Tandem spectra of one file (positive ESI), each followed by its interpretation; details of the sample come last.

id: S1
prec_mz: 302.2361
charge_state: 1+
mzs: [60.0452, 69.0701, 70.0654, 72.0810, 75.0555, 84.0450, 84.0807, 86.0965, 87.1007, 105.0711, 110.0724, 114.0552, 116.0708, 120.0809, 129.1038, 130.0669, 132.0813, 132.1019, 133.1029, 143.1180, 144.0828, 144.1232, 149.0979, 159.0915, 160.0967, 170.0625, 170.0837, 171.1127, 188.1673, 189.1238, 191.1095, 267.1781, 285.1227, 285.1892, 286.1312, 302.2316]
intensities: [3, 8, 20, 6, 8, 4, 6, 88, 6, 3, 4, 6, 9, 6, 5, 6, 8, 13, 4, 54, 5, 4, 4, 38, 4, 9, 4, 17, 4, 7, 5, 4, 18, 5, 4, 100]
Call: Fragments with one fitting formula: 86.0965 C5H12N+, 84.0807 C5H10N+, 84.0450 C4H6NO+, 75.0555 C2H7N2O+, 72.0810 C4H10N+, 70.0654 C4H8N+, 69.0701 C5H9+. Elutes at 135 s.

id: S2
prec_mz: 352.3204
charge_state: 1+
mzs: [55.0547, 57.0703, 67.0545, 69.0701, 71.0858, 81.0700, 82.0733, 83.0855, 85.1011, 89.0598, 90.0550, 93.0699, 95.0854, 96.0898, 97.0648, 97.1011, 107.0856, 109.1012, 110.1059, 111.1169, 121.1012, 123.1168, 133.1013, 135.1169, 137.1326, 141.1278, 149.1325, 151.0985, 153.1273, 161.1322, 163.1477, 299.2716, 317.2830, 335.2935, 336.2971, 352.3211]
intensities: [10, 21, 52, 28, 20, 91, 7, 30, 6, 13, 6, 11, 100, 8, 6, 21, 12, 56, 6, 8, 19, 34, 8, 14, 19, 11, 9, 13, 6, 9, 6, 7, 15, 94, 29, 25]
ann: ["C4H7+", "C4H9+", "C5H7+", "C5H9+", "C5H11+", "C6H9+", null, "C6H11+", "C6H13+", null, null, "C7H9+", "C7H11+", null, "C6H9O+", "C7H13+", "C8H11+", "C8H13+", null, "C8H15+", "C9H13+", "C9H15+", "C10H13+", "C10H15+", "C10H17+", "C9H17O+", "C11H17+", "C9H13NO+•", "C10H17O+", "C12H17+", "C12H19+", "C22H35+ (2 H2O + NH3 lost)", "C22H37O+ (H2O + NH3 lost)", "C22H39O2+ (NH3 lost)", null, "precursor"]
Call: A weak lead: FA 22:3, C22H38O2, [M+NH4]+. Elutes at 339 s.

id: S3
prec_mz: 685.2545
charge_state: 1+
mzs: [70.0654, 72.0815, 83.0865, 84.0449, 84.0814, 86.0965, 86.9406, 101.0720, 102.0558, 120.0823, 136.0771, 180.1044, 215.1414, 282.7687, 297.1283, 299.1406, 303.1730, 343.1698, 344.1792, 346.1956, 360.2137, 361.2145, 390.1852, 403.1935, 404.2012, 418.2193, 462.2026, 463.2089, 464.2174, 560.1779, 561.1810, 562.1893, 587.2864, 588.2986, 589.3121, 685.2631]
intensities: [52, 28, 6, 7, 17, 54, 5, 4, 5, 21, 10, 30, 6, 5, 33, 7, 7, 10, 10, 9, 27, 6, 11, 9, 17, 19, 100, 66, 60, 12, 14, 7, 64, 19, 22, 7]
ann: ["C4H8N+", "C4H10N+", "C6H11+", "C4H6NO+", "C5H10N+", "C5H12N+", null, null, "C4H8NO2+", null, null, "C7H18NO2S+", null, null, null, null, null, null, "C19H26N3OS+", null, "C16H30N3O6+", null, null, null, null, null, null, null, null, "C30H28N2O9+•", "C28H33O10S+", "C31H32NO7S+", "C33H39N4O6+ (H2O4S lost)", null, null, null]
Call: Tentative composition C33H41N4O10S+. Likely class: Tetrapyrroles and derivatives. Elutes at 172 s.

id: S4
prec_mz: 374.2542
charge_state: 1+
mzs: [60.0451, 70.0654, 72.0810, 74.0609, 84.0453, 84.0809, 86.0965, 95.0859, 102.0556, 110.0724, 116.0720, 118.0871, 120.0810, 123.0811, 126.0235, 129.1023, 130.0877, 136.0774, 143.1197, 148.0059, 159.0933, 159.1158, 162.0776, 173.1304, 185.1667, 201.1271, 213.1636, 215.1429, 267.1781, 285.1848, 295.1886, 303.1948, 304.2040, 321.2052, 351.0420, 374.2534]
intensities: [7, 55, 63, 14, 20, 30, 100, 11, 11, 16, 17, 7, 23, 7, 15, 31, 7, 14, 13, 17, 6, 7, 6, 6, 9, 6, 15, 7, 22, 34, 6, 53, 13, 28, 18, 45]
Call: Formula candidates: C19H36NO6+ (score 0.50, explains 71%). Under C19H36NO6+: fragment formulas: 321.2052 C19H29O4+, 303.1948 C19H27O3+, 295.1886 C17H27O4+, 285.1848 C19H25O2+, 213.1636 C16H21+, 201.1271 C14H17O+, 123.0811 C8H11O+, 120.0810 C8H10N+, 118.0871 C5H12NO2+, 102.0556 C4H8NO2+, 95.0859 C7H11+, 86.0965 C5H12N+, 84.0809 C5H10N+, 84.0453 C4H6NO+, 74.0609 C3H8NO+, 72.0810 C4H10N+, 70.0654 C4H8N+, 60.0451 C2H6NO+. Elutes at 122 s.

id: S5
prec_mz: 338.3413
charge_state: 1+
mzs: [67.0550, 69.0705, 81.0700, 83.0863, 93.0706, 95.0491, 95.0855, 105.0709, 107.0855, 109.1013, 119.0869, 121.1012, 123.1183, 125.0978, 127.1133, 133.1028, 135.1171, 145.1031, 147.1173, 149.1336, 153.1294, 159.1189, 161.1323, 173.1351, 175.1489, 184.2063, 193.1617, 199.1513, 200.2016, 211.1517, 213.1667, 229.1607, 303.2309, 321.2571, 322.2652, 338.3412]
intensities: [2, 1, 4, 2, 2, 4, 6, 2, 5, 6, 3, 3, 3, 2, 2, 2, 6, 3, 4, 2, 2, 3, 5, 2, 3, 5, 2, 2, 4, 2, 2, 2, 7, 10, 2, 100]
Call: Fragments with one fitting formula: 135.1171 C10H15+, 121.1012 C9H13+, 109.1013 C8H13+, 107.0855 C8H11+, 95.0855 C7H11+, 93.0706 C7H9+, 83.0863 C6H11+, 81.0700 C6H9+, 69.0705 C5H9+, 67.0550 C5H7+. Elutes at 288 s.

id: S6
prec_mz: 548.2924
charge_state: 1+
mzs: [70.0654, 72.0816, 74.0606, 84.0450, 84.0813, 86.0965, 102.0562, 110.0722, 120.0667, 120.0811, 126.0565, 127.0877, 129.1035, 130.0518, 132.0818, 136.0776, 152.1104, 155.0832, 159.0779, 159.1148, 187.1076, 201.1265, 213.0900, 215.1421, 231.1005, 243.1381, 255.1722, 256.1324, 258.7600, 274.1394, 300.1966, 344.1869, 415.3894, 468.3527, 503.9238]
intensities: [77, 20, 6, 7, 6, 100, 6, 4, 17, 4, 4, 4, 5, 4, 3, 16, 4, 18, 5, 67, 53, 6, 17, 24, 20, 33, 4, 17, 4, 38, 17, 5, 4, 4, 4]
ann: ["C4H8N+", "C4H10N+", "C3H8NO+", "C4H6NO+", "C5H10N+", "C5H12N+", null, null, null, "C8H10N+", null, null, null, null, null, null, null, null, null, null, "C8H15N2O3+", "C14H17O+", "C14H13O2+", "C15H19O+", null, "C16H19O2+", null, "C16H18NO2+", null, "C11H20N3O5+", "C19H26NO2+", "C20H26NO4+", null, null, null]
Call: C23H42N5O10+; most likely C23H41N5O10 as [M+H]+. No structure assigned. Elutes at 119 s.
Possible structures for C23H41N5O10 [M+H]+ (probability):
CC(C)CC(NC(=O)C(NC(=O)C(N)CO)C(C)C)C(=O)NC(CCC(=O)O)C(=O)NC(C(=O)O)C(C)O (in silico): 14%
something else: 86%

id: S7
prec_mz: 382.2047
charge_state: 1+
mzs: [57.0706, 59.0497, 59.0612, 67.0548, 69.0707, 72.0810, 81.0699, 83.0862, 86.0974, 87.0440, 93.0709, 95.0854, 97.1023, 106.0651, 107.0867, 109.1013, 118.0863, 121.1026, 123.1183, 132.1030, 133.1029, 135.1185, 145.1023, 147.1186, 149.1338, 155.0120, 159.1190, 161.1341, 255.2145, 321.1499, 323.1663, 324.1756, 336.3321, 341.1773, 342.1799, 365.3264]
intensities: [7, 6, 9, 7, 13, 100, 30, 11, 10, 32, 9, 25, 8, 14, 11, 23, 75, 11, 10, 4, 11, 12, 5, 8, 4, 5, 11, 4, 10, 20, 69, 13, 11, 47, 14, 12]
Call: Formula candidates: C20H32NO4S+ (score 0.72, explains 75%). If right, neutral C20H31NO4S, [M+H]+. Under C20H32NO4S+: peaks explained: 341.1773 C18H29O4S+, 323.1663 C18H27O3S+, 321.1499 C18H25O3S+, 118.0863 C5H12NO2+, 109.1013 C8H13+, 106.0651 C7H8N+, 95.0854 C7H11+, 87.0440 C4H7O2+, 86.0974 C5H12N+, 83.0862 C6H11+, 81.0699 C6H9+, 72.0810 C4H10N+, 69.0707 C5H9+, 67.0548 C5H7+, 59.0497 C3H7O+, 57.0706 C4H9+. Elutes at 323 s.

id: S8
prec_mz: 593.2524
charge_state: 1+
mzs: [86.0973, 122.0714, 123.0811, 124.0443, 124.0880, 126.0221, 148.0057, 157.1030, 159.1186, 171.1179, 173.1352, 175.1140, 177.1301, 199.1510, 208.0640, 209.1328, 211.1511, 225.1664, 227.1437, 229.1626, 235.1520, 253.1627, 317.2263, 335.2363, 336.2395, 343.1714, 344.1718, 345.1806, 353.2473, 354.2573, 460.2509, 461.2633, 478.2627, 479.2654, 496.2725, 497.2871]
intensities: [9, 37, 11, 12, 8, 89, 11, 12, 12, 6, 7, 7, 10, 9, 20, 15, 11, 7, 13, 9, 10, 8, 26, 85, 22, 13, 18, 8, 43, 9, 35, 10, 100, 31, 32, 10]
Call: Fragments with one fitting formula: 123.0811 C8H11O+, 86.0973 C5H12N+. Elutes at 212 s.

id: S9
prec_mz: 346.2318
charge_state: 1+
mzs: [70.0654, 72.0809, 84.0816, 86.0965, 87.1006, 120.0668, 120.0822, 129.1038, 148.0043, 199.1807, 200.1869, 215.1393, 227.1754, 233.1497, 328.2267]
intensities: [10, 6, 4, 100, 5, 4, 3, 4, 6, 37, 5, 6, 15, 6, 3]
ann: ["C4H8N+", "C4H10N+", null, "C5H12N+", null, null, null, null, null, "C11H23N2O+", null, "C10H19N2O3+", "C12H23N2O2+", "C10H21N2O4+", null]
Call: Tentatively Leu-Leu-Thr, CC(C)CC(N)C(=O)NC(CC(C)C)C(=O)NC(C(=O)O)C(C)O or a related isomer (C16H31N3O5, [M+H]+). Likely class: Polypeptides. Elutes at 98 s.

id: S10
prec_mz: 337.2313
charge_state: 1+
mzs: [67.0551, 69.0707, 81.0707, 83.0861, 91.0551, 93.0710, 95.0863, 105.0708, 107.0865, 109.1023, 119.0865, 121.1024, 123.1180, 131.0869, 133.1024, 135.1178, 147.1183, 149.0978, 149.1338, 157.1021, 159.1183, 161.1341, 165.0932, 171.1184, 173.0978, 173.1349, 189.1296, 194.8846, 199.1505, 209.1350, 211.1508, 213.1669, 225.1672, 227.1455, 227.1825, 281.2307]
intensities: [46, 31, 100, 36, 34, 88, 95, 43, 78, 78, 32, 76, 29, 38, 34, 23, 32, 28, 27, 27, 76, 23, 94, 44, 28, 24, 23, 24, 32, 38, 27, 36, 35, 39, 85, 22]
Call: Fragments with one fitting formula: 135.1178 C10H15+, 119.0865 C9H11+, 107.0865 C8H11+, 105.0708 C8H9+, 95.0863 C7H11+, 91.0551 C7H7+, 83.0861 C6H11+, 81.0707 C6H9+, 69.0707 C5H9+, 67.0551 C5H7+. Elutes at 293 s.

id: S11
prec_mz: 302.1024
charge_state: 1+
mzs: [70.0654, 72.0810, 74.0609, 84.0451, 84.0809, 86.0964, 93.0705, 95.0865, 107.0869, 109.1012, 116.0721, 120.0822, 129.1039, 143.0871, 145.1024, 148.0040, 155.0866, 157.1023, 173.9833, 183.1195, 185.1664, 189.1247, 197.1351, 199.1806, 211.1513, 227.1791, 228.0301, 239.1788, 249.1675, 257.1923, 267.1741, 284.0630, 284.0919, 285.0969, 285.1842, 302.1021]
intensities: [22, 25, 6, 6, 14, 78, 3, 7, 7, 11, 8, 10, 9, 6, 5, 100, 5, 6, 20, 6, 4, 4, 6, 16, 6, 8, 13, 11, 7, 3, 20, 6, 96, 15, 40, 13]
ann: ["C4H8N+", "C4H10N+", "C3H8NO+", "C4H6NO+", "C5H10N+", "C5H12N+", null, null, null, "C8H13+", null, null, null, null, null, "C2H7NNaO3S+", "C7H16NaS+", null, "C3H5NNaO4S+", null, null, null, null, null, null, null, "C7H11NNaO4S+ (C4H10O lost)", null, null, null, null, null, "C11H19NNaO4S+ (H2O lost)", null, null, "precursor"]
Call: Tentative composition C11H21NNaO5S+. Elutes at 99 s.

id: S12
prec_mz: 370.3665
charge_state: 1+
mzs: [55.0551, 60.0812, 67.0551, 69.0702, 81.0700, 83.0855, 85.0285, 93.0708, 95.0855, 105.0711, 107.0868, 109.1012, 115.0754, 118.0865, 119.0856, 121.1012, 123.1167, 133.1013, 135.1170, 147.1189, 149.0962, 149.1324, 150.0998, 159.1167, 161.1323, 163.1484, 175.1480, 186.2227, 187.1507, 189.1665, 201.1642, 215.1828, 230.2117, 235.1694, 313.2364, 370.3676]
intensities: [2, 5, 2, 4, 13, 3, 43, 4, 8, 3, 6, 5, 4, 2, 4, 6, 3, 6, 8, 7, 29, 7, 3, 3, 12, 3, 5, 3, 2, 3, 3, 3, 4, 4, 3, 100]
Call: Fragments with one fitting formula: 163.1484 C12H19+, 161.1323 C12H17+, 159.1167 C12H15+, 149.1324 C11H17+, 135.1170 C10H15+, 133.1013 C10H13+, 123.1167 C9H15+, 121.1012 C9H13+, 119.0856 C9H11+, 118.0865 C5H12NO2+, 109.1012 C8H13+, 95.0855 C7H11+, 93.0708 C7H9+, 85.0285 C4H5O2+, 83.0855 C6H11+, 81.0700 C6H9+, 69.0702 C5H9+, 67.0551 C5H7+, 60.0812 C3H10N+, 55.0551 C4H7+. Formula candidates: C23H48NO2+ (score 0.44, explains 87%). Elutes at 309 s.

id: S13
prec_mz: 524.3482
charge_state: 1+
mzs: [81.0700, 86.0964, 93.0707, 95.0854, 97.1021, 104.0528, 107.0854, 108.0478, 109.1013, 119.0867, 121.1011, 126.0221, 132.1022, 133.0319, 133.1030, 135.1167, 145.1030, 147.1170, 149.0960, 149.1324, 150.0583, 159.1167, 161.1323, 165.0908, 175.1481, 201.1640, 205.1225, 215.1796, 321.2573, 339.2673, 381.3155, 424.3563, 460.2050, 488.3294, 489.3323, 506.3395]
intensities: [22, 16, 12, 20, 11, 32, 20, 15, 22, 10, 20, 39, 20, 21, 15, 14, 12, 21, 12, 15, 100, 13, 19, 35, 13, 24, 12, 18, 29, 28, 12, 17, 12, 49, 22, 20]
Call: Losses from the precursor: H2O to 506.3395, 2 H2O to 488.3294. Fragments with one fitting formula: 161.1323 C12H17+, 159.1167 C12H15+, 149.1324 C11H17+, 147.1170 C11H15+, 135.1167 C10H15+, 132.1022 C6H14NO2+, 121.1011 C9H13+, 109.1013 C8H13+, 107.0854 C8H11+, 97.1021 C7H13+, 95.0854 C7H11+, 93.0707 C7H9+, 86.0964 C5H12N+, 81.0700 C6H9+. Elutes at 298 s.

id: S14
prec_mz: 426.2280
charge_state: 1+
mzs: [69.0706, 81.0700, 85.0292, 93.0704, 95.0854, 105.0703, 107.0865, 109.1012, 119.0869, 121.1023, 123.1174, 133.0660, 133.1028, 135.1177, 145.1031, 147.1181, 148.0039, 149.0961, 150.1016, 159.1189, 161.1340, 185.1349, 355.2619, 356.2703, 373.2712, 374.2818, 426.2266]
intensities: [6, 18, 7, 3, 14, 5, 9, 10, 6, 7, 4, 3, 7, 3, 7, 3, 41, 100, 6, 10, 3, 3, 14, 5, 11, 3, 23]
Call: Fragments with one fitting formula: 109.1012 C8H13+, 95.0854 C7H11+, 85.0292 C4H5O2+, 81.0700 C6H9+, 69.0706 C5H9+. Elutes at 300 s.

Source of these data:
Species: Mus musculus
Instrument: Q-Exactive
Study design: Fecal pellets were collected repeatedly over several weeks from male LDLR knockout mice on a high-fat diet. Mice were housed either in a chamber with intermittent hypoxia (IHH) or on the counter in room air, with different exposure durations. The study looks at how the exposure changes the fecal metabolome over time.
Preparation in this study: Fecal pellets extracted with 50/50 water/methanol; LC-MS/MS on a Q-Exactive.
Setting: On counter
Material: feces
Medium: high-fat diet
Time: collection 8
Extract: 50/50 water/methanol
Genotype: LDLR knockout
Treatment: room air control
Cage: 11
Dose: 4 weeks
Latitude and longitude as deposited: 32.84 N, 117.26 W
Dataset: Mouse Fecal Metabolites
Accession: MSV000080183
